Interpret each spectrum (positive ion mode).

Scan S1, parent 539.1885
(539.188 1000) <precursor> / (175.037 451) <C8H8NaO3+> / (176.040 52) / (102.941 51) / (377.020 45)
Assignment: Tentatively COc1cc(C(O)C(CO)Oc2ccc(C(O)C(CO)c3ccc(O)c(OC)c3)cc2OC)ccc1O or a related isomer (C27H32O10, [M+Na]+). A better scan would help confirm this. Elutes at 2.2 min.
Ranked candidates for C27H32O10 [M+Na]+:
- COc1cc(C(O)C(CO)Oc2ccc(C(O)C(CO)c3ccc(O)c(OC)c3)cc2OC)ccc1O, p=37%
- something else, p=63%

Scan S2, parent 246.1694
(124.087 1000) / (133.101 566) <C10H13+> / (193.122 466) <C12H17O2+ loss of 2 H2O + NH3> / (169.122 315) <C10H17O2+ loss of C2H7NO2> / (175.112 302) <C12H15O+ loss of H9NO3> / (211.133 253) <C12H19O3+ loss of H2O + NH3> / (151.112 234) <C10H15O+ loss of C2H9NO3> / (147.117 168) <C11H15+ loss of CH9NO4> / (93.070 118) <C7H9+> / (135.081 114) <C9H11O+> / (111.080 113) <C7H11O+> / (97.065 108) <C6H9O+> / (85.065 102) <C5H9O+> / (246.169 93) <precursor> / (107.085 92) <C8H11+> / (105.070 89) <C8H9+> / (219.091 78) / (91.054 76) <C7H7+> / (81.070 76) <C6H9+> / (67.055 76) <C5H7+> / (228.159 76) <C12H22NO3+ loss of H2O> / (95.049 75) <C6H7O+> / (117.070 74) <C9H9+> / (157.101 74) <C12H13+ loss of H11NO4> / (71.049 72) <C4H7O+> / (131.085 69) <C10H11+> / (133.065 68) <C9H9O+> / (214.144 68) <C11H20NO3+ loss of CH4O> / (95.085 67) <C7H11+> / (167.107 63) <C10H15O2+ loss of C2H9NO2> / (229.142 42) <C12H21O4+ loss of NH3> / (83.049 38) / (123.080 37) / (107.049 35) / (109.065 33) / (119.085 33)
Assignment: Likely formula C12H20O4 ([M+NH4]+, ion C12H24NO4+). Elutes at 2.2 min.

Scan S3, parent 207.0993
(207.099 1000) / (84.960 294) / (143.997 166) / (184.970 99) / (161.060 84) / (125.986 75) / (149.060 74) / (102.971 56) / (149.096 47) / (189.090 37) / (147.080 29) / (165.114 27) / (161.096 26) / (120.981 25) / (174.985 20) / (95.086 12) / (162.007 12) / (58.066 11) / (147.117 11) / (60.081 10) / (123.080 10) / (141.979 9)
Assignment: The ion is C10H16NaO3+. This ion alone may not settle the call. Elutes at 2.1 min.

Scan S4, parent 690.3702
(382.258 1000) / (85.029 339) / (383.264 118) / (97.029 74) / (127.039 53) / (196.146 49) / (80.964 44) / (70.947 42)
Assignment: By mass alone: 85.029 C4H5O2+. Ranked ion formulas (unconfirmed): C33H56NO14+ 0.34. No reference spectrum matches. Elutes at 2.2 min.

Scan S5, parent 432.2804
(89.060 1000) <C4H9O2+ from *CCOCCO> / (133.086 662) <C6H13O3+ from *CCOCCOCCO> / (177.112 179) <C8H17O4+ from *CCOCCOCCOCCO> / (415.254 149) <C18H39O10+ loss of NH3> / (90.063 49) / (87.044 48) <C4H7O2+> / (134.089 41) / (221.138 36) / (416.258 36)
Assignment: Likely Nonaethylene glycol, OCCOCCOCCOCCOCCOCCOCCOCCOCCO (C18H38O10, [M+NH4]+). Class: Organooxygen compounds. Elutes at 2.1 min.
Ranked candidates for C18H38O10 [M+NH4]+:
- Nonaethylene glycol, OCCOCCOCCOCCOCCOCCOCCOCCOCCO, p=88%
- something else, p=12%

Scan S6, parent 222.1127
(222.113 1000) <precursor> / (90.977 607) / (119.049 456) <C8H7O+> / (58.066 405) <C3H8N+> / (178.122 358) <C11H16NO+ loss of CO2> / (163.039 182) <C9H7O3+ loss of C3H9N> / (199.997 157) / (91.054 147) <C7H7+> / (135.044 144) <C8H7O2+ loss of C4H9NO> / (176.980 141) / (163.076 87) <C10H11O2+ loss of C2H5NO> / (119.085 72) <C9H11+> / (205.084 50) / (161.096 39) <C11H13O+ loss of CH3NO2> / (187.076 39) <C12H11O2+ loss of H2O + NH3> / (174.984 38) / (177.090 35) <C11H13O2+ loss of CH3NO> / (179.125 35) / (133.065 35) <C9H9O+ loss of C3H7NO2> / (135.081 28) <C9H11O+ loss of C3H5NO2> / (205.122 28) / (107.086 27) <C8H11+> / (161.060 27) <C10H9O2+ loss of C2H7NO> / (164.042 27) / (145.102 26) <C11H13+ loss of CH3NO3> / (121.065 24) <C8H9O+> / (175.076 23) / (99.044 20) / (77.988 19) / (59.074 19)
Assignment: The ion is C12H16NO3+. Elutes at 2.1 min.
Ranked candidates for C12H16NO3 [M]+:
- C[N+](C)(C)CC(=O)c1ccc(C(=O)O)cc1 (in silico), p=9%
- C[N+](C)(C)C(C(=O)O)C(=O)c1ccccc1 (in silico), p=7%
- something else, p=84%

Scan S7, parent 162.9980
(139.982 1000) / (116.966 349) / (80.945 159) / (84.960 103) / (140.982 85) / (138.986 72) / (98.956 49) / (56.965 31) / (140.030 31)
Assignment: Reads as inorganic or metal-containing ion. Elutes at 2.0 min.

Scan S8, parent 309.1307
(309.131 1000) <precursor> / (277.104 571) <C13H18NaO5+ loss of CH4O> / (204.076 221) <C10H13NaO3+•> / (205.086 157) <C12H13O3+> / (173.060 85) <C11H9O2+> / (278.107 48) / (191.082 46) / (269.069 40) / (179.104 36) <C9H16NaO2+> / (265.106 27) / (84.081 24) / (167.034 24) <C8H7O4+> / (286.925 23) / (60.045 21) / (259.089 20) / (56.966 20)
Assignment: Best ion formula, uncertain: C14H22NaO6+. Elutes at 2.1 min.

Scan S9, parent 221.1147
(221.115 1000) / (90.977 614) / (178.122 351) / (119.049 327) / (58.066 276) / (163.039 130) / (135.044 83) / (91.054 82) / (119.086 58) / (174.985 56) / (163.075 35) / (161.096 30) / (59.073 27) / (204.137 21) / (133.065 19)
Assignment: The ion is C11H18NaO3+. This ion alone may not settle the call. Some main peaks are unassigned, so the spectrum may be mixed. Elutes at 2.1 min.

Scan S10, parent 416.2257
(216.123 1000) <C10H18NO4+> / (217.086 938) <C13H13O3+> / (416.228 379) <precursor> / (123.117 354) <C9H15+> / (202.107 331) <C9H16NO4+> / (159.065 252) <C7H11O4+> / (89.060 223) <C4H9O2+> / (329.102 163) / (133.086 152) <C6H13O3+> / (217.127 115) / (399.143 108) / (103.039 98) <C4H7O3+> / (81.070 60) <C6H9+> / (102.092 57) / (145.049 55) <C6H9O4+> / (115.039 51) <C5H7O3+> / (169.049 51) <C8H9O4+> / (84.081 41) / (219.102 40) <C13H15O3+> / (187.075 40) <C12H11O2+> / (241.085 40) / (156.057 39) / (231.102 37) / (249.112 35) / (140.067 34) / (123.044 32) / (286.080 31)
Assignment: Best ion formula, uncertain: C20H34NO8+. A better scan would help confirm this. Elutes at 2.1 min.

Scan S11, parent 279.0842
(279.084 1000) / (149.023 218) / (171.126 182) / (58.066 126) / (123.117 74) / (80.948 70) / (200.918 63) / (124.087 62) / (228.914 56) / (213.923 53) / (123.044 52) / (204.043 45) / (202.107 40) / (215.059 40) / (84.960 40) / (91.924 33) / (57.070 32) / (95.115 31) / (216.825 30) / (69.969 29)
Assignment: By mass alone: 123.117 C9H15+, 58.066 C3H8N+, 57.070 C4H9+. No formula scored well. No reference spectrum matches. Elutes at 2.2 min.

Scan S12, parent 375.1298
(97.028 1000) <C5H5O2+> / (243.088 191) <C12H11N4O2+> / (375.131 147) <precursor> / (357.120 143) <C17H17N4O5+ loss of H2O> / (297.098 122) <C15H13N4O3+ loss of C2H6O3> / (137.060 105) <C8H9O2+> / (339.108 44) <C17H15N4O4+ loss of 2 H2O> / (177.089 36) / (358.119 35)
Assignment: Tentatively Vitamin B2 aldehyde, Cc1cc2nc3c(=O)[nH]c(=O)nc-3n(CC(O)C(O)C(O)C=O)c2cc1C or a related isomer (C17H18N4O6, [M+H]+). Elutes at 2.1 min.
Ranked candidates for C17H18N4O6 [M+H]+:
- Vitamin B2 aldehyde, Cc1cc2nc3c(=O)[nH]c(=O)nc-3n(CC(O)C(O)C(O)C=O)c2cc1C, p=36%
- Cc1cc2nc3c(=O)[nH]c(=O)nc-3n(CC3OC(O)C(O)C3O)c2cc1C, p=32%
- something else, p=32%

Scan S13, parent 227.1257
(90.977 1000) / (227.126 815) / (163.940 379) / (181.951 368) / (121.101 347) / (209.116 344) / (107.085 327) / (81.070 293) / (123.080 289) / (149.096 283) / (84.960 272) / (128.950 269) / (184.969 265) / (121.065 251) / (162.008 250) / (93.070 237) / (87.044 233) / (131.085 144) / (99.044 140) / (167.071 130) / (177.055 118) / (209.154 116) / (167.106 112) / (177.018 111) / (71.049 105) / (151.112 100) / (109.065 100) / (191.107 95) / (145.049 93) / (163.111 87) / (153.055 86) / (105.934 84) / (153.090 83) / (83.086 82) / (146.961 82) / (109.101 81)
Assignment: Best ion formula, uncertain: C10H20NaO4+. This spectrum alone may not be enough to confirm it. Elutes at 2.1 min.

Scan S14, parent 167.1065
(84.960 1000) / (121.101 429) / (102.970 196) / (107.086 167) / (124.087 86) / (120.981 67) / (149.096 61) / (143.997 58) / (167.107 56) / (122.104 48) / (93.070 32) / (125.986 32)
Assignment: The ion is C10H15O2+. A better scan would help confirm this. Some main peaks are unassigned, so the spectrum may be mixed. Elutes at 2.2 min.

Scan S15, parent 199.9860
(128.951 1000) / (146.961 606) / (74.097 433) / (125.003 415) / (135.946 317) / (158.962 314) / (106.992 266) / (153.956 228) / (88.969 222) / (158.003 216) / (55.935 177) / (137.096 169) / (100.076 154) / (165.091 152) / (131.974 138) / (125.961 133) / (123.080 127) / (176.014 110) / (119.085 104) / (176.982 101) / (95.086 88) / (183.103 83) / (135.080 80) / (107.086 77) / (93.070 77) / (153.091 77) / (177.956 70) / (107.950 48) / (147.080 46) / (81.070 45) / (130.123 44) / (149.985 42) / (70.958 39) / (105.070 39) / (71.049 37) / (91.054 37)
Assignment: Reads as inorganic or metal-containing ion. Elutes at 2.1 min.

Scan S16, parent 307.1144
(307.115 1000) <precursor> / (275.089 581) <C13H16NaO5+ loss of CH4O> / (202.060 477) <C10H11NaO3+•> / (177.089 116) <C9H14NaO2+> / (276.092 104) / (203.063 76) / (207.138 68) / (149.096 26) <C10H13O+> / (225.149 22)
Assignment: Likely formula C14H20O6 ([M+Na]+, ion C14H20NaO6+). Elutes at 2.1 min.

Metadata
Organism or sample type: Mus musculus
MS platform: Q Exactive
Preparation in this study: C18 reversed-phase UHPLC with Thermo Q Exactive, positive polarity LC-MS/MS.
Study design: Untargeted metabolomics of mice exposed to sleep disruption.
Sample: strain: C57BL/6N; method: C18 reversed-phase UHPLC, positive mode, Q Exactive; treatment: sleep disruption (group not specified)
Study: ONR MouseStudy
Tags: Sleep disruption
